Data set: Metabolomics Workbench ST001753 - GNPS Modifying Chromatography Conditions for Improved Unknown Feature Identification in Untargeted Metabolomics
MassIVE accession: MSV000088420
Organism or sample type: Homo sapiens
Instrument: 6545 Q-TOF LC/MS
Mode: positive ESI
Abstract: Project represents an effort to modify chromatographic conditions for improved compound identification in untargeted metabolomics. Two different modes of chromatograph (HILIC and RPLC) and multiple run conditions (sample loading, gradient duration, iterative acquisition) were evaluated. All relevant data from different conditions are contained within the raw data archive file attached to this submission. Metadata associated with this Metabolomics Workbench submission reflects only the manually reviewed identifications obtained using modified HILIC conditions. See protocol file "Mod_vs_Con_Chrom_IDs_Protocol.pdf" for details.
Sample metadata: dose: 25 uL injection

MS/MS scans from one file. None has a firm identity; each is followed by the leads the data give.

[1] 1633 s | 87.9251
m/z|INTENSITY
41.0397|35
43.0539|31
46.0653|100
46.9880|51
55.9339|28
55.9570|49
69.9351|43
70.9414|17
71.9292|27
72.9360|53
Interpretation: Likely inorganic or metal-containing ion. A better scan would help confirm this. (p = 0.78)

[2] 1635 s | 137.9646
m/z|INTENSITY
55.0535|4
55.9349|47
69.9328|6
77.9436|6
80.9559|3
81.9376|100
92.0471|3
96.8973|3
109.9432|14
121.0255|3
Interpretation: Likely inorganic or metal-containing ion. (p = 0.80)

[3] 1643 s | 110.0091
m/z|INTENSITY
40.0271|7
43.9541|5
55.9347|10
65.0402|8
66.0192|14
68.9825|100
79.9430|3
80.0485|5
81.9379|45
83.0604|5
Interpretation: Likely inorganic or metal-containing ion. (p = 0.80)

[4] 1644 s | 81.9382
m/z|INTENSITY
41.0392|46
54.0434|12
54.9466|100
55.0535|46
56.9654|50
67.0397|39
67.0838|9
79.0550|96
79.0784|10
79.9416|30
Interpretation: No confident formula. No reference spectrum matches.

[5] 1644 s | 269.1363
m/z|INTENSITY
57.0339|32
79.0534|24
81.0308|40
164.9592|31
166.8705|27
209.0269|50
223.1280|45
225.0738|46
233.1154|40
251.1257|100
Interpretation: Neutral losses: H2O to 251.1257, 2 H2O to 233.1154, CH2O2 to 223.1280. By mass alone: 57.0339 C3H5O+. No confident formula. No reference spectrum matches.

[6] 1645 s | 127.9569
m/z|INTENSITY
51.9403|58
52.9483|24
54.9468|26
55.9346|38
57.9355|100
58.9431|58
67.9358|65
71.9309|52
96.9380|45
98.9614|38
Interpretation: Likely inorganic or metal-containing ion. (p = 0.80)

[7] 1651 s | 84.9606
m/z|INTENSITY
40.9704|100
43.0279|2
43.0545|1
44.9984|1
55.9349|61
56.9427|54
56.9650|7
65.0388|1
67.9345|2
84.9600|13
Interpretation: Likely inorganic or metal-containing ion. (p = 0.80)

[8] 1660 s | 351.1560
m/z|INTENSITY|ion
43.0178|11|C2H3O+
86.0612|11|C4H8NO+
163.0873|40|C9H11N2O+ (loss of C8H12O5)
164.0953|20|
187.0853|15|C11H11N2O+ (loss of C6H12O5)
190.0834|41|
191.0819|10|C10H11N2O2+ (loss of C7H12O4)
205.0970|100|C11H13N2O2+ (loss of C6H10O4)
206.1029|41|
207.1124|65|C11H15N2O2+ (loss of C6H8O4)
Interpretation: Best ion formula, uncertain: C17H23N2O6+. This spectrum alone may not be enough to confirm it. (p = 0.61)
